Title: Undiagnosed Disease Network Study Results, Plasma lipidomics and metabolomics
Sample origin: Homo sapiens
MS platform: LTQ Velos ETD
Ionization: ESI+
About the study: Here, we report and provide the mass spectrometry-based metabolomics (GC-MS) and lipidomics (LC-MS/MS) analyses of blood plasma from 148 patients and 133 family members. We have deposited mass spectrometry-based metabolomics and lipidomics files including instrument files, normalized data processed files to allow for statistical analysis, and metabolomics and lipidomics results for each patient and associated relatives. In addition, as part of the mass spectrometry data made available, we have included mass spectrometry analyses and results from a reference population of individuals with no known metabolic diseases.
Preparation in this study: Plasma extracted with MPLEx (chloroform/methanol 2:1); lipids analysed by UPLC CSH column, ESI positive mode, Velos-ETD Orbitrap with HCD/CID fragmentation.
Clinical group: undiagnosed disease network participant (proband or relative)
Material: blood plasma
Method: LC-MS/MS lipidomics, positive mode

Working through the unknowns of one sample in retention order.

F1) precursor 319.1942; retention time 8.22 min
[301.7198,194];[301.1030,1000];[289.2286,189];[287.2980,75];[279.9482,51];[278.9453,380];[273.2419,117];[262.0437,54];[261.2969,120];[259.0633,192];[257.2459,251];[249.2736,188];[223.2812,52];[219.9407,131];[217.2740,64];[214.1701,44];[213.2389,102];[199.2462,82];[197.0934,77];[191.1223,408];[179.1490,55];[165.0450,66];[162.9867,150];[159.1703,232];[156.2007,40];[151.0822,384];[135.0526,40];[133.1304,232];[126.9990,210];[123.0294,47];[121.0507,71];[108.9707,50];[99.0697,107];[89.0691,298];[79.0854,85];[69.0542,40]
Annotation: Tentative composition C15H28NO6+. What was isolated is the M+1 isotope of that ion.

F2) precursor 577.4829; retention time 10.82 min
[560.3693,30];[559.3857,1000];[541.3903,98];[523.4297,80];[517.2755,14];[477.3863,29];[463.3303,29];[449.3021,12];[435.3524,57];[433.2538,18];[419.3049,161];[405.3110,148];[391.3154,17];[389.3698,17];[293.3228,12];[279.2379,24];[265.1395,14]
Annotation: Composition C36H65O5+; not identified further. This scan alone may not settle the call. Much of the strong signal is not assigned to this ion.

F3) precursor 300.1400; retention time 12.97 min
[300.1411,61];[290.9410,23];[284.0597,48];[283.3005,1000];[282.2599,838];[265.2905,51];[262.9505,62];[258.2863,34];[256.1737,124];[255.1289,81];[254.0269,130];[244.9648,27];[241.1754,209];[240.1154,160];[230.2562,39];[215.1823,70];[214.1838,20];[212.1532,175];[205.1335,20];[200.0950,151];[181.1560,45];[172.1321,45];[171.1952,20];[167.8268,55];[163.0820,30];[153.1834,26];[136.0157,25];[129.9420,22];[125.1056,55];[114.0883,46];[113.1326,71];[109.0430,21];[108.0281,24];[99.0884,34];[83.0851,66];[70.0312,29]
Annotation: Small ions: 113.1326 C8H17+, 83.0851 C6H11+.
